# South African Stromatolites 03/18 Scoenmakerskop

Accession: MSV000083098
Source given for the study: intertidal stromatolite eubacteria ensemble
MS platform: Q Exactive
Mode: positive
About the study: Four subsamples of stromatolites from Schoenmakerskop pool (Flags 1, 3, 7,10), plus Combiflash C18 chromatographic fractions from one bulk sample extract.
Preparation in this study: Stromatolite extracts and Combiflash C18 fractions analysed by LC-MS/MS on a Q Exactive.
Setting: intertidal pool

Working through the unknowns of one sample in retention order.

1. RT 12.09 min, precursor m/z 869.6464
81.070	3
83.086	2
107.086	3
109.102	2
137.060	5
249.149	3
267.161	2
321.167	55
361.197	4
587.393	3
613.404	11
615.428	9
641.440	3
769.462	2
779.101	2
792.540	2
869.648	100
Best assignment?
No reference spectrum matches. No confident formula. Fragments with one fitting formula: 137.060 C8H9O2+, 107.086 C8H11+.

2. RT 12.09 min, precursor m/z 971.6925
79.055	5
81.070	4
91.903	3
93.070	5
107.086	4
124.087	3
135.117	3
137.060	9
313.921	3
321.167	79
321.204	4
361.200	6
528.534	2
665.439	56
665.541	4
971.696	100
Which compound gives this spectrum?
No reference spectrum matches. No confident formula. Fragments with one fitting formula: 137.060 C8H9O2+, 107.086 C8H11+, 93.070 C7H9+, 79.055 C6H7+.

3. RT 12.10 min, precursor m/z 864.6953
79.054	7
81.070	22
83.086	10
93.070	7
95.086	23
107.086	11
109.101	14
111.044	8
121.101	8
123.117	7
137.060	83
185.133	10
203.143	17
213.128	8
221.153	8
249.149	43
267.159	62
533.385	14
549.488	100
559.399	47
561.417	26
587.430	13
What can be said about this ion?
Ion formula probably C51H94NO9+.
Assigned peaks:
  79.054 C6H7+
  81.070 C6H9+
  83.086 C6H11+
  93.070 C7H9+
  95.086 C7H11+
  107.086 C8H11+
  109.101 C8H13+
  111.044 C6H7O2+
  123.117 C9H15+
  137.060 C8H9O2+
  185.133 C14H17+
  203.143 C14H19O+
  213.128 C15H17O+
  221.153 C14H21O2+
  249.149 C15H21O3+
  267.159 C15H23O4+
  533.385 C32H53O6+
  549.488 C35H65O4+
  561.417 C34H57O6+

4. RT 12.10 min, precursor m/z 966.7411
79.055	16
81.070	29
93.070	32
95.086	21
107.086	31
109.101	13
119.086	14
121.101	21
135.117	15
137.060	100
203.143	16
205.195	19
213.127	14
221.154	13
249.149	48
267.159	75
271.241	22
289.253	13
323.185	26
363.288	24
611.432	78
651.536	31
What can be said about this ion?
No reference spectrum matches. No confident formula. Fragments with one fitting formula: 135.117 C10H15+, 119.086 C9H11+, 109.101 C8H13+, 107.086 C8H11+, 95.086 C7H11+, 93.070 C7H9+, 81.070 C6H9+, 79.055 C6H7+.

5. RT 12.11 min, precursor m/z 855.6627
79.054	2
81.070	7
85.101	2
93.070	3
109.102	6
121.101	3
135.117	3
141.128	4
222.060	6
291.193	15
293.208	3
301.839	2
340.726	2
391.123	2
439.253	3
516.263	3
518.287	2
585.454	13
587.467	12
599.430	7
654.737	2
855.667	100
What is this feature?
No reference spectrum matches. No confident formula. Fragments with one fitting formula: 141.128 C9H17O+, 135.117 C10H15+, 109.102 C8H13+, 93.070 C7H9+, 85.101 C6H13+, 81.070 C6H9+, 79.054 C6H7+.

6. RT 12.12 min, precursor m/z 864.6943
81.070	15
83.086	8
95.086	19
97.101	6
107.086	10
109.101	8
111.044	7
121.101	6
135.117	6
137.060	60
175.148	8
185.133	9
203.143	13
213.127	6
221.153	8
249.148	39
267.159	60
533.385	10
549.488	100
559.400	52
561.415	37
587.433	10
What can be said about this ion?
Ion formula probably C51H94NO9+.
Assigned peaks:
  81.070 C6H9+
  83.086 C6H11+
  95.086 C7H11+
  97.101 C7H13+
  107.086 C8H11+
  109.101 C8H13+
  111.044 C6H7O2+
  135.117 C10H15+
  137.060 C8H9O2+
  175.148 C13H19+
  185.133 C14H17+
  203.143 C14H19O+
  213.127 C15H17O+
  221.153 C14H21O2+
  249.148 C15H21O3+
  267.159 C15H23O4+
  533.385 C32H53O6+
  549.488 C35H65O4+
  561.415 C34H57O6+

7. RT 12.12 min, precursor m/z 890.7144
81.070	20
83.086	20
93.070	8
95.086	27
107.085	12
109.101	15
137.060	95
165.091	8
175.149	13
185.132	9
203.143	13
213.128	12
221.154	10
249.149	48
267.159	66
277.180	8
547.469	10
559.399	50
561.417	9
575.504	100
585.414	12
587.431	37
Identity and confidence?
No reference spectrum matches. No confident formula. Fragments with one fitting formula: 165.091 C10H13O2+, 109.101 C8H13+, 107.085 C8H11+, 95.086 C7H11+, 93.070 C7H9+, 83.086 C6H11+, 81.070 C6H9+.

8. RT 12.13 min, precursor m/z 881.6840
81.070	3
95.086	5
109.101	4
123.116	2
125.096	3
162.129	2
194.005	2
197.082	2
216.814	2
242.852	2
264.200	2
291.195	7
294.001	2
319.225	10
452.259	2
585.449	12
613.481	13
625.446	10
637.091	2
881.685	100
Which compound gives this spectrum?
Ion formula probably C53H94NaO8+.
Assigned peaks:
  81.070 C6H9+
  95.086 C7H11+
  109.101 C8H13+
  123.116 C9H15+
  125.096 C8H13O+
  197.082 C10H13O4+
  319.225 C18H32NaO3+
  585.449 C35H62NaO5+
  625.446 C37H62NaO6+
  881.685 C53H94NaO8+ precursor

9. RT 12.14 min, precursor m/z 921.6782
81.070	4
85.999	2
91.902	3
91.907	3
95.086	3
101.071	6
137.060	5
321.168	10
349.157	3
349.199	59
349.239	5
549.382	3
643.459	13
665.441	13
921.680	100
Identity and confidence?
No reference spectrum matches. No confident formula. Fragments with one fitting formula: 137.060 C8H9O2+, 101.071 C4H9N2O+, 95.086 C7H11+, 81.070 C6H9+.

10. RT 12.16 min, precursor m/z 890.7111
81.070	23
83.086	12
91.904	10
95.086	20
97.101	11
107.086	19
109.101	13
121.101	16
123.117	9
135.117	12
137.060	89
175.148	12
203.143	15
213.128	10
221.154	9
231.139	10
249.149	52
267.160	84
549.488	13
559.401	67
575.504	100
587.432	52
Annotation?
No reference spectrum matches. No confident formula. Fragments with one fitting formula: 135.117 C10H15+, 123.117 C9H15+, 109.101 C8H13+, 107.086 C8H11+, 97.101 C7H13+, 95.086 C7H11+, 83.086 C6H11+, 81.070 C6H9+.

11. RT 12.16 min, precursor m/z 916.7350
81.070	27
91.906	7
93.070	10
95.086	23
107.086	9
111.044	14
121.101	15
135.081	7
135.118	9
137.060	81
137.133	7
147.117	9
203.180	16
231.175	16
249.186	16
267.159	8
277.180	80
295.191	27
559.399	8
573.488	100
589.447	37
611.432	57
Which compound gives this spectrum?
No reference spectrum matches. No confident formula. Fragments with one fitting formula: 147.117 C11H15+, 137.133 C10H17+, 135.081 C9H11O+, 111.044 C6H7O2+, 107.086 C8H11+, 95.086 C7H11+, 93.070 C7H9+, 81.070 C6H9+.

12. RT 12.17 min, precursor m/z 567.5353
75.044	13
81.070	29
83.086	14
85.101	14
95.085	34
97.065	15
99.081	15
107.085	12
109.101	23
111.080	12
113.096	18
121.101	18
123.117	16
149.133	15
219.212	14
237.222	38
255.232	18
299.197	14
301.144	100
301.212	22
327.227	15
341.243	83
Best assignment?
Ion formula probably C36H71O4+.
Assigned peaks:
  75.044 C3H7O2+
  81.070 C6H9+
  83.086 C6H11+
  85.101 C6H13+
  95.085 C7H11+
  97.065 C6H9O+
  99.081 C6H11O+
  107.085 C8H11+
  109.101 C8H13+
  111.080 C7H11O+
  113.096 C7H13O+
  123.117 C9H15+
  149.133 C11H17+
  219.212 C16H27+
  237.222 C16H29O+
  255.232 C16H31O2+

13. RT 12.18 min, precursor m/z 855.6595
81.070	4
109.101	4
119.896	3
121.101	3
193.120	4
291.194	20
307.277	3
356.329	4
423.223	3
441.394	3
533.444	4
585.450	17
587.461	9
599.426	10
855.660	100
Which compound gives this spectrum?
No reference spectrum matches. No confident formula. Fragments with one fitting formula: 109.101 C8H13+, 81.070 C6H9+.

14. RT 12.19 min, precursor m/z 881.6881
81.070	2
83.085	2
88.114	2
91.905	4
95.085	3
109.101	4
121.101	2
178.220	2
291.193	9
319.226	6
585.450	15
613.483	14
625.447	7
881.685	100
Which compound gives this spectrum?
Ion formula probably C53H94NaO8+.
Assigned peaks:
  81.070 C6H9+
  83.085 C6H11+
  95.085 C7H11+
  109.101 C8H13+
  291.193 C16H28NaO3+
  319.226 C18H32NaO3+
  585.450 C35H62NaO5+
  881.685 C53H94NaO8+ precursor

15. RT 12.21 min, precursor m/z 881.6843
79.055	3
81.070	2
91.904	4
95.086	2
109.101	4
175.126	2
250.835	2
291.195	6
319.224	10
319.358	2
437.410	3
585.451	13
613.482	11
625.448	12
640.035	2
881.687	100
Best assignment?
Ion formula probably C53H94NaO8+.
Assigned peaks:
  79.055 C6H7+
  81.070 C6H9+
  95.086 C7H11+
  109.101 C8H13+
  291.195 C18H27O3+
  319.224 C18H32NaO3+
  881.687 C53H94NaO8+ precursor

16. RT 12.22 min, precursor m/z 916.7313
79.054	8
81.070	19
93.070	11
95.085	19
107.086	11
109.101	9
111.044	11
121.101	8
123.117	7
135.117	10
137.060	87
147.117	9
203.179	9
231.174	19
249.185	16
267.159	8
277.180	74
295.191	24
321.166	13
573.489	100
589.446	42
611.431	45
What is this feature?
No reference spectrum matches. No confident formula. Fragments with one fitting formula: 147.117 C11H15+, 135.117 C10H15+, 123.117 C9H15+, 111.044 C6H7O2+, 109.101 C8H13+, 107.086 C8H11+, 95.085 C7H11+, 93.070 C7H9+, 81.070 C6H9+, 79.054 C6H7+.

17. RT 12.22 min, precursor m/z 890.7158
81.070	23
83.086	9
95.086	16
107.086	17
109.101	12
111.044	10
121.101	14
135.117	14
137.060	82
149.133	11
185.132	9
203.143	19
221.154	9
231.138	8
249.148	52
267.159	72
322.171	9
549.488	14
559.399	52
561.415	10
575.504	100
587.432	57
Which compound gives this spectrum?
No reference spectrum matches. No confident formula. Fragments with one fitting formula: 149.133 C11H17+, 135.117 C10H15+, 111.044 C6H7O2+, 109.101 C8H13+, 107.086 C8H11+, 95.086 C7H11+, 83.086 C6H11+, 81.070 C6H9+.

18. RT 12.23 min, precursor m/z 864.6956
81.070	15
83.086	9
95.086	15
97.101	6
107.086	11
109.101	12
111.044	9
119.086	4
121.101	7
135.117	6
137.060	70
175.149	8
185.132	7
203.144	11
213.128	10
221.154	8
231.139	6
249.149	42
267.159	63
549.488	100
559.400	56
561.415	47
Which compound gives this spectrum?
Ion formula probably C51H94NO9+.
Assigned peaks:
  81.070 C6H9+
  83.086 C6H11+
  95.086 C7H11+
  97.101 C7H13+
  107.086 C8H11+
  109.101 C8H13+
  111.044 C6H7O2+
  119.086 C9H11+
  135.117 C10H15+
  137.060 C8H9O2+
  175.149 C13H19+
  185.132 C14H17+
  203.144 C14H19O+
  213.128 C15H17O+
  221.154 C14H21O2+
  231.139 C15H19O2+
  249.149 C15H21O3+
  267.159 C15H23O4+
  549.488 C35H65O4+
  561.415 C34H57O6+

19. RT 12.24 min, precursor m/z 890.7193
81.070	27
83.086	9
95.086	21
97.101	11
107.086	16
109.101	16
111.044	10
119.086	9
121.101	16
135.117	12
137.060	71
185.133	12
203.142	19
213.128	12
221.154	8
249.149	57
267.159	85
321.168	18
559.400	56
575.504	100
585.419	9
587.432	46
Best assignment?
Ion formula probably C55H97NNaO6+. Another ion of the same compound would help confirm this.
Assigned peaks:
  81.070 C6H9+
  83.086 C6H11+
  95.086 C7H11+
  97.101 C7H13+
  107.086 C8H11+
  109.101 C8H13+
  111.044 C6H7O2+
  119.086 C9H11+
  135.117 C10H15+
  137.060 C8H9O2+
  185.133 C14H17+
  203.142 C14H19O+
  213.128 C15H17O+
  221.154 C14H21O2+
  249.149 C15H21O3+
  267.159 C15H23O4+
  321.168 C16H26NaO5+
  559.400 C34H55O6+
  575.504 C37H67O4+
  587.432 C36H59O6+

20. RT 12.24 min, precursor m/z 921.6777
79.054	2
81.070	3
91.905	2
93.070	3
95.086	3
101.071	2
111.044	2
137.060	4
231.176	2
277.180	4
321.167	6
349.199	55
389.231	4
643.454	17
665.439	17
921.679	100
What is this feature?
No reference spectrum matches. No confident formula. Fragments with one fitting formula: 95.086 C7H11+, 93.070 C7H9+, 81.070 C6H9+.

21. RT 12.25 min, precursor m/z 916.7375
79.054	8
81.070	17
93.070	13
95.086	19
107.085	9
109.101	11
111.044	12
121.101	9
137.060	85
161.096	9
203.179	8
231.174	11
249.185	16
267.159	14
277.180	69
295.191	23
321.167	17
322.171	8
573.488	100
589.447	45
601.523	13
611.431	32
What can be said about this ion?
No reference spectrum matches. No confident formula. Fragments with one fitting formula: 111.044 C6H7O2+, 109.101 C8H13+, 107.085 C8H11+, 95.086 C7H11+, 93.070 C7H9+, 81.070 C6H9+, 79.054 C6H7+.

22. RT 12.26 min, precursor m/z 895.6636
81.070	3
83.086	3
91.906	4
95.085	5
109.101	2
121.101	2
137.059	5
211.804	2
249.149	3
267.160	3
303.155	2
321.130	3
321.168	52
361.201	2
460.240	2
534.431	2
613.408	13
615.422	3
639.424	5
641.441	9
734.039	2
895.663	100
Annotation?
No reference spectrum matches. No confident formula. Fragments with one fitting formula: 95.085 C7H11+, 83.086 C6H11+, 81.070 C6H9+.
